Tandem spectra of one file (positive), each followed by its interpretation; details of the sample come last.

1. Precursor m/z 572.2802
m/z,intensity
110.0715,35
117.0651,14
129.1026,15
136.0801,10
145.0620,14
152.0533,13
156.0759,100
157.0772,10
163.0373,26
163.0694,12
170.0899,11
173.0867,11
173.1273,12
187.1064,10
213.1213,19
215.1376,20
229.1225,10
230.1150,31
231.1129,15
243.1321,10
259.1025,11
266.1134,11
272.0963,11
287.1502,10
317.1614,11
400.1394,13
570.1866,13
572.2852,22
Small ions: 156.0759 C6H10N3O2+, 129.1026 C6H13N2O+, 117.0651 C4H9N2O2+. It comes off at 166 s.

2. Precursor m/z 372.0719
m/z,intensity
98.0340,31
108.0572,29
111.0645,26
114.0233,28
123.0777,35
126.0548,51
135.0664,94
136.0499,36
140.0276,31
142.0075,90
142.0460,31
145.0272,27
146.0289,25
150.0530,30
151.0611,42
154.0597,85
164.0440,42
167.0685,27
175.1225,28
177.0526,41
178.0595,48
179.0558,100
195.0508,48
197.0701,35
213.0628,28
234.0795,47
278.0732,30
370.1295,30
Small ions: 126.0548 C6H8NO2+, 98.0340 C3H4N3O+. It comes off at 171 s.

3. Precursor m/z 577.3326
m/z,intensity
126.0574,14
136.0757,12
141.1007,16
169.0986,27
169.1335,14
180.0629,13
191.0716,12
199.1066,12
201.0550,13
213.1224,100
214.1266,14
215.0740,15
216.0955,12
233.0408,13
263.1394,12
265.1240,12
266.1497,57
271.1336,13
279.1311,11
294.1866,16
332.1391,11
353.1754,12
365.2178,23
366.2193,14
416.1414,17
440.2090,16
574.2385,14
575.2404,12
Small ions: 169.1335 C9H17N2O+, 136.0757 C8H10NO+. It comes off at 172 s.

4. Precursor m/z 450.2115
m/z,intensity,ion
98.9723,5,
110.0674,5,
120.0806,4,
129.1037,4,
130.0673,4,
151.0372,18,
163.0407,8,
177.0553,18,
178.0573,8,
181.0476,5,
195.0642,100,C10H11O4+
196.0678,17,
207.1068,4,
209.0908,4,
212.0799,6,
238.0845,5,C15H12NO2+
239.1352,5,
251.1478,5,C11H23O6+
257.0873,4,
260.1324,4,
263.1035,6,
279.1355,6,
336.1626,6,C14H26NO8+
391.1383,6,C20H23O8+ (loss of C3H9N)
422.1481,4,
447.2284,4,
448.1977,5,
450.2061,10,C23H32NO8+ precursor
Ion formula probably C23H32NO8+. It comes off at 173 s.

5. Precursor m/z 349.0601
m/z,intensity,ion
104.0528,6,
120.0798,16,C8H10N+
123.0447,5,
129.1004,5,
135.0446,9,C8H7O2+
136.0742,8,
137.0494,7,
163.0373,6,
166.0848,6,
168.0115,14,C7H6NO2S+
169.0170,58,
177.0799,5,
204.1386,5,
206.0916,6,
221.0949,5,
256.0577,34,C12H8N4O3+•
256.1199,8,
257.0627,9,
277.0359,6,
289.0383,100,C12H9N4O3S+ (loss of C2H4O2)
289.0802,7,C14H13N2O5+ (loss of N2S)
290.0419,14,
291.0377,5,
303.0498,20,
331.0471,27,C14H11N4O4S+ (loss of H2O)
331.1659,5,
347.1548,8,
349.0593,10,C14H13N4O5S+ precursor
Ion C14H13N4O5S+, likely [M+H]+ of C14H12N4O5S; structure open. It comes off at 174 s.

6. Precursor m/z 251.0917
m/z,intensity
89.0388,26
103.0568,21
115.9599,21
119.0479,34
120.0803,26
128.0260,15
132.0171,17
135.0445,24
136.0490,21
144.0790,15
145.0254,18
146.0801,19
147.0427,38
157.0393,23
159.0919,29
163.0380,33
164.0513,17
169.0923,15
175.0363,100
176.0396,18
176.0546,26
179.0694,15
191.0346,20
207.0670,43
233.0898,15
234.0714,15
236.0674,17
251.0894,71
Losses from the precursor: C6H10O5 to 89.0388. Small ions: 120.0803 C8H10N+, 89.0388 C7H5+. Often a marker: 120.0803 (phenylalanine immonium); isomers are possible. It comes off at 177 s.

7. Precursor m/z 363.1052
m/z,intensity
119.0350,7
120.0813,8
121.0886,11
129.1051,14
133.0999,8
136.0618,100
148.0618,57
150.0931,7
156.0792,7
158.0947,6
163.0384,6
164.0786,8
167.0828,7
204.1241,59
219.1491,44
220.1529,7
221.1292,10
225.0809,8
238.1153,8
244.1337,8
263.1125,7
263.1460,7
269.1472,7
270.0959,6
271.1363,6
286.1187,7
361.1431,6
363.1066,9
The ion is C16H20NaO8+. This ion alone may not settle the call. Much of the strong signal is not assigned to this ion. It comes off at 179 s.

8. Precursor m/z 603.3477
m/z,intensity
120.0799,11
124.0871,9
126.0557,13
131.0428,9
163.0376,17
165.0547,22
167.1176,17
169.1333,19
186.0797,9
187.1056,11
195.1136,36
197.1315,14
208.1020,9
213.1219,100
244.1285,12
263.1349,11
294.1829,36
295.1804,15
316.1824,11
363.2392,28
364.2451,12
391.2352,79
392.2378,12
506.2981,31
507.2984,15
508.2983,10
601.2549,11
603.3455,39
Small ions: 169.1333 C9H17N2O+, 120.0799 C8H10N+. It comes off at 181 s.

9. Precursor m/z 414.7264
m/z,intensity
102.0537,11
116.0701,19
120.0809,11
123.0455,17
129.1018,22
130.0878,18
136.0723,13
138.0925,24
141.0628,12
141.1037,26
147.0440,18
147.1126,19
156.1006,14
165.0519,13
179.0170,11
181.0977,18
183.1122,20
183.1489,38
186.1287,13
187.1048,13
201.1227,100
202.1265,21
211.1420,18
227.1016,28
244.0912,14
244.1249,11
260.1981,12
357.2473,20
Small ions: 120.0809 C8H10N+, 116.0701 C5H10NO2+, 102.0537 C4H8NO2+. It comes off at 182 s.

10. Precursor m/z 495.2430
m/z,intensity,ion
100.0748,35,C5H10NO+
102.0562,35,
120.0813,67,C8H10N+
126.0545,28,C6H8NO2+
130.0849,42,
136.0760,30,C8H10NO+
145.0505,29,C7H5N4+
155.1168,37,C8H15N2O+
159.0741,30,
163.0400,49,
166.0858,46,C9H12NO2+
173.1280,59,C8H17N2O2+
183.1126,67,C9H15N2O2+
185.0945,28,
187.1072,29,C8H15N2O3+
201.1212,31,
203.1017,100,C8H15N2O4+
212.0967,26,
228.0939,26,
229.1676,26,
234.0165,35,
274.1393,40,C11H20N3O5+
277.1181,79,C14H17N2O4+
278.1206,32,
284.0965,33,
307.1297,29,C15H19N2O5+
353.1778,31,
466.2652,26,
Ion C23H35N4O8+, likely [M+H]+ of C23H34N4O8; structure open. This scan alone may not settle the call. It comes off at 184 s.
Chance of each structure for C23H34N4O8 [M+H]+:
CC(C)C(N)C(=O)NC(C(=O)NC(CCC(=O)O)C(=O)NC(Cc1ccccc1)C(=O)O)C(C)O (in silico), p=0.14
none of these, p=0.86

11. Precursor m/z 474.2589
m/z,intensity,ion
100.0779,4,
122.0609,5,
123.0434,11,C7H7O2+
129.1001,4,
136.0764,4,
137.0614,7,
143.1174,4,
157.1340,4,
159.1111,5,
164.0704,4,
165.0537,21,C9H9O3+
171.1133,3,
173.0909,13,C7H13N2O3+
197.1286,4,
222.1121,100,C12H16NO3+
223.1150,12,
224.1222,3,
233.1483,4,C10H21N2O4+
236.1306,11,C16H16N2+•
265.1056,4,
272.1593,4,C12H22N3O4+
293.1814,5,
310.2132,5,
343.1632,4,C19H23N2O4+
456.2499,4,C25H34N3O5+ (loss of H2O)
457.2384,5,
472.1862,3,
474.2578,41,C25H36N3O6+ precursor
Likely Di-dihydrocaffeoyl spermidine, O=C(CCc1ccc(O)c(O)c1)NCCCCNCCCNC(=O)CCc1ccc(O)c(O)c1 (C25H35N3O6, [M+H]+). Class: Phenols. It comes off at 185 s.
Chance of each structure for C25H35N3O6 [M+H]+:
Di-dihydrocaffeoyl spermidine, O=C(CCc1ccc(O)c(O)c1)NCCCCNCCCNC(=O)CCc1ccc(O)c(O)c1, p=0.79
NCCCCN(CCCNC(=O)CCc1ccc(O)c(O)c1)C(=O)CCc1ccc(O)c(O)c1, p=0.07
NCCCNCCCCN(C(=O)CCc1ccc(O)c(O)c1)C(=O)CCc1ccc(O)c(O)c1, p=0.04
NCCCN(CCCCNC(=O)CCc1ccc(O)c(O)c1)C(=O)CCc1ccc(O)c(O)c1, p=0.04
none of these, p=0.06

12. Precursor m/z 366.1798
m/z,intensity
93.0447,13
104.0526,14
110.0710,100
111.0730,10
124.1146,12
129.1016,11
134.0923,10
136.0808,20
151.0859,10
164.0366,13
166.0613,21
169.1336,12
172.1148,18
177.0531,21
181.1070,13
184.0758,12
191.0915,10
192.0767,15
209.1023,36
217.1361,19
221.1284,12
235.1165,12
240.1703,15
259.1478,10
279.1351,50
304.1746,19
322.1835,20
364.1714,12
Small ions: 169.1336 C9H17N2O+, 93.0447 C5H5N2+. It comes off at 190 s.

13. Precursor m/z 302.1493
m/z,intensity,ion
114.0536,5,
115.0537,5,C9H7+
116.0712,9,C5H10NO2+
117.0582,6,
120.0815,3,
130.0648,18,C9H8N+
132.0802,57,C9H10N+
133.0835,4,
136.0444,3,
136.0763,4,
142.0645,14,C10H8N+
143.1164,4,
144.0801,10,C10H10N+
147.0859,3,
159.0917,100,C10H11N2+
160.0779,4,
160.0939,16,
161.0841,4,
170.0605,25,C11H8NO+
171.0704,3,
172.0741,5,
188.0709,3,
243.1141,3,
244.0997,4,
256.0925,4,
284.0957,4,
285.1194,7,
286.1069,3,
[M+H]+ of C16H19N3O3; probably trp-pro, NC(Cc1c[nH]c2ccccc12)C(=O)N1CCCC1C(=O)O or a near isomer. Class: Carboxylic acids and derivatives. It comes off at 192 s.
Chance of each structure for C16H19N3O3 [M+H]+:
trp-pro, NC(Cc1c[nH]c2ccccc12)C(=O)N1CCCC1C(=O)O, p=0.82
none of these, p=0.18

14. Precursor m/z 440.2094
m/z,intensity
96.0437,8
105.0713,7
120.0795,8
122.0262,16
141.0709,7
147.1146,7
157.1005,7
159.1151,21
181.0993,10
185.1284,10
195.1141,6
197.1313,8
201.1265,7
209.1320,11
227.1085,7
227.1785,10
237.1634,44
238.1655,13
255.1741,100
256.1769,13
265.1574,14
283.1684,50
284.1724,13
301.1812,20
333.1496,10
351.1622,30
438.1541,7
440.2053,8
Small ions: 157.1005 C12H13+. It comes off at 193 s.

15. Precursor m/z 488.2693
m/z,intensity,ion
101.0704,16,C4H9N2O+
132.1023,18,C6H14NO2+
136.0775,28,
137.0235,100,C7H5O3+
156.0980,16,
161.0589,18,C10H9O2+
163.0358,20,
163.0754,16,C10H11O2+
169.1297,15,
177.0549,18,C10H9O3+
183.1121,65,C9H15N2O2+
187.0392,17,C11H7O3+
189.0539,43,C11H9O3+
190.0863,15,C11H12NO2+
197.1293,38,
201.1218,49,
207.0628,18,C9H9N3O3+•
211.1089,16,C13H13N3+•
236.1092,15,
242.1513,23,
243.1346,21,C11H19N2O4+
257.0804,21,
271.0948,24,
281.0797,17,
286.0746,15,
315.0547,18,
316.1530,20,C18H22NO4+
486.1718,20,
Ion C21H38N5O8+, likely [M+H]+ of C21H37N5O8; structure open. This scan alone may not settle the call. It comes off at 194 s.

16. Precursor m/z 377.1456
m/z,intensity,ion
120.0803,21,C8H10N+
121.0886,38,C8H11N+•
129.1033,16,
131.0497,22,C9H7O+
134.0601,16,C8H8NO+
137.0579,21,C6H7N3O+•
138.0916,21,C8H12NO+
144.0806,20,C10H10N+
147.1211,15,
156.0754,22,C6H10N3O2+
156.1022,18,C8H14NO2+
163.0379,25,C9H7O3+
180.1102,16,
187.0738,16,
200.0911,22,C9H14NO4+
201.1260,19,C14H17O+
210.0852,15,
216.0788,21,C16H10N+
233.1614,65,
234.1219,19,C12H16N3O2+
243.0867,100,
244.0900,20,
250.1417,16,
261.1580,19,C15H21N2O2+
296.1238,15,C13H18N3O5+ (loss of C4H3NO)
332.1708,16,
358.1184,17,
377.1431,22,C17H21N4O6+ precursor
Tentatively Riboflavin, Cc1cc2nc3c(=O)[nH]c(=O)nc-3n(CC(O)C(O)C(O)CO)c2cc1C (C17H20N4O6, [M+H]+). Class: Pteridines and derivatives. It comes off at 196 s.
Chance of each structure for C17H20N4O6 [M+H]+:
Riboflavin, Cc1cc2nc3c(=O)[nH]c(=O)nc-3n(CC(O)C(O)C(O)CO)c2cc1C, p=0.56
none of these, p=0.44

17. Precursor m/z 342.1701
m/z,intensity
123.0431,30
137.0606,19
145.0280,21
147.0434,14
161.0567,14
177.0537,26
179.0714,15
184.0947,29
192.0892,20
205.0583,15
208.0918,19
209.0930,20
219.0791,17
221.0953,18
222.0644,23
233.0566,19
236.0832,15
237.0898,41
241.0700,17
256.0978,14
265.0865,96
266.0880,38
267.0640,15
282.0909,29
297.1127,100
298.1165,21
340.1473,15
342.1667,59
The ion is C20H24NO4+. It comes off at 197 s.

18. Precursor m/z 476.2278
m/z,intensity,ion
145.0288,7,C9H5O2+
163.0371,4,
177.0535,14,C10H9O3+
221.0803,100,C12H13O4+
222.0832,17,
417.1523,6,C22H25O8+ (loss of C3H9N)
476.2221,5,C25H34NO8+ precursor
Ion formula probably C25H34NO8+. It comes off at 198 s.

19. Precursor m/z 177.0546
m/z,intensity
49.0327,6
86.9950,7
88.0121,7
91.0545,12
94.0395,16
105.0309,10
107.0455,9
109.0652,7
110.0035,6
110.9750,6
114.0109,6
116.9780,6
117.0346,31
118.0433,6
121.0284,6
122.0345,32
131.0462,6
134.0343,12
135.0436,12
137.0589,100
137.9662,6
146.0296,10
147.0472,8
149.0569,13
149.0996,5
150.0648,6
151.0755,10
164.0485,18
The ion is C10H9O3+. It comes off at 203 s.

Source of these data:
Organisms in the study include: Homo sapiens, Rattus norvegicus
Mass spectrometer: maXis
Preparation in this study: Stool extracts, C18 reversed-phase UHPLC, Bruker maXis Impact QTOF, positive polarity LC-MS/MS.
Material: stool
Method: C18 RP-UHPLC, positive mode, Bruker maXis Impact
Project: Global Stool Dataset - C18-LC-MS/MS Positive polarity
MassIVE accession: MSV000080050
